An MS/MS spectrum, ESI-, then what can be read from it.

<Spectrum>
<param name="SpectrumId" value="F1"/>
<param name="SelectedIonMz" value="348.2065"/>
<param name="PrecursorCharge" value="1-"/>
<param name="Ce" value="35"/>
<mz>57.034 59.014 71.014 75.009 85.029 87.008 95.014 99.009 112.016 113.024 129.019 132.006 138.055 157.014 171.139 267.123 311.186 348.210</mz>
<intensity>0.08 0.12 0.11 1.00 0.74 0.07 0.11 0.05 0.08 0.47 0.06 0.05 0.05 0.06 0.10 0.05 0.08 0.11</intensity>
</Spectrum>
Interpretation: Small ions: 171.139 C10H19O2-, 129.019 C5H5O4-, 113.024 C5H5O3-, 99.009 C4H3O3-, 95.014 C5H3O2-, 87.008 C3H3O3-, 85.029 C4H5O2-, 75.009 C2H3O3-, 71.014 C3H3O2-, 59.014 C2H3O2-, 57.034 C3H5O-. Possible markers: 113.024 (hexuronic acid or hexose fragment). RT = 472 s

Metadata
Acquired on: Thermo Orbitrap Exploris 480
Preparation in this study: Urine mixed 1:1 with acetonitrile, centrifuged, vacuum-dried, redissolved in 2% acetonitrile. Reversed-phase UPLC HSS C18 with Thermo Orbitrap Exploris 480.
Run type: pooled QC
Sample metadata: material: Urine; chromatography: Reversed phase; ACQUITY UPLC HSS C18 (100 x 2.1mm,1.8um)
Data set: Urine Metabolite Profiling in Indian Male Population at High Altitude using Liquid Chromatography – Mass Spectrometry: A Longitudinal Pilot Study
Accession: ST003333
